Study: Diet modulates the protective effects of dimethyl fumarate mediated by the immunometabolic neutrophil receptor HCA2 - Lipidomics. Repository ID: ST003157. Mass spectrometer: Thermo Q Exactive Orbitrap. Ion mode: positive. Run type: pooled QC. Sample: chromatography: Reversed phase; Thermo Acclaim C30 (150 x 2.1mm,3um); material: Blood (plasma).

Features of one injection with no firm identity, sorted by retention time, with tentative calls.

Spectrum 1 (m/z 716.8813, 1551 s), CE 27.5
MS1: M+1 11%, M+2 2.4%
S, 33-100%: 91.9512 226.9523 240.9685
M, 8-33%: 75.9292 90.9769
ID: Probably not a sample metabolite as such: salt cluster ion, C11H12O20Na11+.

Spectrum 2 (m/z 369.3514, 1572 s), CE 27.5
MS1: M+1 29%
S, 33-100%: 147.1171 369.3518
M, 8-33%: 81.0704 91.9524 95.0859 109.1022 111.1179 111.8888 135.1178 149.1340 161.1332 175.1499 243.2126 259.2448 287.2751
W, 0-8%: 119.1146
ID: Tentatively 5-beta-cholestan-3-beta,6-beta-diol, CC(C)CCCC(C)C1CCC2C3CC(O)C4CC(O)CCC4(C)C3CCC12C or a related isomer (C27H48O2, [M+H-2H2O]+). Class: Steroids and steroid derivatives.
Ranked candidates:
- Cholestan-3-One, CC(C)CCCC(C)C1CCC2C3CCC4CC(=O)CCC4(C)C3CCC12C as [M+H-H2O]+ (0.14)
- 5-beta-cholestan-3-beta,6-beta-diol, CC(C)CCCC(C)C1CCC2C3CC(O)C4CC(O)CCC4(C)C3CCC12C as [M+H-2H2O]+ (0.05)
- CC(C)CCCC(C)C1CCC2C3CCC4CC(O)CC(O)C4(C)C3CCC12C as [M+H-2H2O]+ (0.05)
- 5alpha-Hydroxycholesterol, CC(C)CCCC(C)C1CCC2C3CCC4(O)CC(O)CCC4(C)C3CCC12C as [M+H-2H2O]+ (0.03)
- 5beta-cholestane-3alpha,7alpha-diol, CC(C)CCCC(C)C1CCC2C3C(O)CC4CC(O)CCC4(C)C3CCC12C as [M+H-2H2O]+ (0.03)
- none of these (0.70)
Assigned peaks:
- 81.0704 C6H9+
- 95.0859 C7H11+
- 109.1022 C8H13+
- 111.1179 C8H15+
- 135.1178 C10H15+
- 147.1171 C11H15+
- 149.1340 C11H17+
- 161.1332 C12H17+
- 175.1499 C13H19+
- 243.2126 C18H27+
- 259.2448 C19H31+
- 287.2751 C21H35+ (loss of C6H10)
- 369.3518 C27H45+ precursor

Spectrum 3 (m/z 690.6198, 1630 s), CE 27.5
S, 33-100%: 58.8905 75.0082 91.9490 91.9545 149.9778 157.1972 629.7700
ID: Reads as inorganic or metal-containing ion. The spectrum may be mixed.

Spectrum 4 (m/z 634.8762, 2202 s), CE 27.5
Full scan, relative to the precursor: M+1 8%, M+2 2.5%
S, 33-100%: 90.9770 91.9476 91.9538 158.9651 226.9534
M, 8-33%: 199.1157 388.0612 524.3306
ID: Reads as inorganic or metal-containing ion.
